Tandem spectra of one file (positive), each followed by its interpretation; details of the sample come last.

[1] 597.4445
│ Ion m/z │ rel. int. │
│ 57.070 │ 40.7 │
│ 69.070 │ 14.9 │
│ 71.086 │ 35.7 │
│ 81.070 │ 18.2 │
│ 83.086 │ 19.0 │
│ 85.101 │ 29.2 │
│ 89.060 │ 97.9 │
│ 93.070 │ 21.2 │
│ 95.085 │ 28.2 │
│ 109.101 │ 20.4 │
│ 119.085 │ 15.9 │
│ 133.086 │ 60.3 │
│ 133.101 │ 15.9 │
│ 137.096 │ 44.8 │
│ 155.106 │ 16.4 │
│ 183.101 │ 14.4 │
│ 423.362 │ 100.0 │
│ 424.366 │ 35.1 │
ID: By mass alone: 133.101 C10H13+, 119.085 C9H11+, 109.101 C8H13+, 95.085 C7H11+, 93.070 C7H9+, 89.060 C4H9O2+, 85.101 C6H13+, 83.086 C6H11+, 81.070 C6H9+, 71.086 C5H11+, 69.070 C5H9+, 57.070 C4H9+. Possible markers: 89.060 (polyethylene glycol unit). Formula candidates: C33H61N2O7+ (score 0.08, explains 100%). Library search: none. RT 5.8 min.

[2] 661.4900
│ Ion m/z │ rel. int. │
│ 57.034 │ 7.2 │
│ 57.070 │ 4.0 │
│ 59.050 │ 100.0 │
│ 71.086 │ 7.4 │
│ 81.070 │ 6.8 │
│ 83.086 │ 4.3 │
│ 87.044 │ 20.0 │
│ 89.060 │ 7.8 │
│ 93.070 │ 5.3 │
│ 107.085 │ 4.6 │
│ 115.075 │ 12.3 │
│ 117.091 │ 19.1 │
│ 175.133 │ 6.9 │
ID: By mass alone: 93.070 C7H9+, 89.060 C4H9O2+, 87.044 C4H7O2+, 81.070 C6H9+, 71.086 C5H11+, 59.050 C3H7O+, 57.034 C3H5O+. Formula candidates: C36H69O10+ (score 0.26, explains 88%). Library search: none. RT 5.9 min.

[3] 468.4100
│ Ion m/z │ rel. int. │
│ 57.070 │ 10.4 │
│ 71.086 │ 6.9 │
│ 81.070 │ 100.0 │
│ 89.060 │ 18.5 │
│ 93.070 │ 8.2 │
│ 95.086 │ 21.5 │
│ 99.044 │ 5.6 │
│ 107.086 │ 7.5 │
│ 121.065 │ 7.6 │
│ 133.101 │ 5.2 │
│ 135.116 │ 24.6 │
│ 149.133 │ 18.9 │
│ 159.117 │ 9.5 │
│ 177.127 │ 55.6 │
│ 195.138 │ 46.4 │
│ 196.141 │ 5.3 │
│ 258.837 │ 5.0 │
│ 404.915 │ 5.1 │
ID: By mass alone: 159.117 C12H15+, 149.133 C11H17+, 135.116 C10H15+, 133.101 C10H13+, 107.086 C8H11+, 95.086 C7H11+, 93.070 C7H9+, 89.060 C4H9O2+, 81.070 C6H9+, 71.086 C5H11+, 57.070 C4H9+. Possible markers: 89.060 (polyethylene glycol unit). Formula: undetermined. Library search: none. RT 5.9 min.

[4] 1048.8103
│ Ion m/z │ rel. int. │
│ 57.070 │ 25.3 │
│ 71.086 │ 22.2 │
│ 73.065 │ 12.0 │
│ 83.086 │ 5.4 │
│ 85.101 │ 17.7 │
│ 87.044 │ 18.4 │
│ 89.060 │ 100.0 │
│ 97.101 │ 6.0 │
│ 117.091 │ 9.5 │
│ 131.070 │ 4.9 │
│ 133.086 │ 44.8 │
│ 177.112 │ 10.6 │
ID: By mass alone: 97.101 C7H13+, 89.060 C4H9O2+, 87.044 C4H7O2+, 85.101 C6H13+, 83.086 C6H11+, 71.086 C5H11+, 57.070 C4H9+. Possible markers: 89.060 (polyethylene glycol unit). Formula: undetermined. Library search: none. RT 6.5 min.

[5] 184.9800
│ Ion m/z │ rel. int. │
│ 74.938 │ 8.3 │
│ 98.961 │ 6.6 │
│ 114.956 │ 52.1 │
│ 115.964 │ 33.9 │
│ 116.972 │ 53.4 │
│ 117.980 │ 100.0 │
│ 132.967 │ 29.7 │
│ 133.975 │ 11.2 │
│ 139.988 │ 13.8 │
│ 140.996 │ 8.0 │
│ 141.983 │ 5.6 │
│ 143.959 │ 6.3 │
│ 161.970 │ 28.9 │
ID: Reads as inorganic or metal-containing ion. Estimated probability 0.80. RT 6.5 min.

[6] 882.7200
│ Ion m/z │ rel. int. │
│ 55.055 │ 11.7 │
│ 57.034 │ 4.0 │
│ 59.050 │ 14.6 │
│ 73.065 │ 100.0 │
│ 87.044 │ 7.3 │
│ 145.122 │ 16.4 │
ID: By mass alone: 87.044 C4H7O2+, 59.050 C3H7O+, 55.055 C4H7+. Formula: undetermined. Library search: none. RT 6.5 min.

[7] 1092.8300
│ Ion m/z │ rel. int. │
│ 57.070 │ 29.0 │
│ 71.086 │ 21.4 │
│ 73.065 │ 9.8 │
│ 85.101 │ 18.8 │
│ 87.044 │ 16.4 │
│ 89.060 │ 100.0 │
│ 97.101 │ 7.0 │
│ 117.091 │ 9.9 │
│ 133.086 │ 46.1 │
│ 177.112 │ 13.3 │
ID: By mass alone: 97.101 C7H13+, 89.060 C4H9O2+, 87.044 C4H7O2+, 85.101 C6H13+, 71.086 C5H11+, 57.070 C4H9+. Possible markers: 89.060 (polyethylene glycol unit). Formula: undetermined. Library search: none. RT 6.5 min.

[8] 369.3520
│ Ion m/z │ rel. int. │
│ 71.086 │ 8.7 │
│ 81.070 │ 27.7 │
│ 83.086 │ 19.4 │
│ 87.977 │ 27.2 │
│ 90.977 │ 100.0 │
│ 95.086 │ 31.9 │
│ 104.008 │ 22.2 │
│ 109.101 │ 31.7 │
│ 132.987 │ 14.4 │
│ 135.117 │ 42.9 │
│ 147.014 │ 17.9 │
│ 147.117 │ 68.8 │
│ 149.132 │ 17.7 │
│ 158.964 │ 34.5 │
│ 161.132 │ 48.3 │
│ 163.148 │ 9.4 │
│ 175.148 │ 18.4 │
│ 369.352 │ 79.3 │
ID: The ion is C27H45+. Estimated probability 1.00. RT 6.7 min.
Annotated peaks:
  71.086: C5H11+
  81.070: C6H9+
  83.086: C6H11+
  95.086: C7H11+
  109.101: C8H13+
  135.117: C10H15+
  147.117: C11H15+
  149.132: C11H17+
  161.132: C12H17+
  163.148: C12H19+
  175.148: C13H19+
  369.352: C27H45+ (precursor)

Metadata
Organism or sample type: Homo sapiens
Acquired on: Q Exactive
Method: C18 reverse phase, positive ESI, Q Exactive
Material: oral cavity swab
Extract: ethanol-water (9:1)
Time: day 7
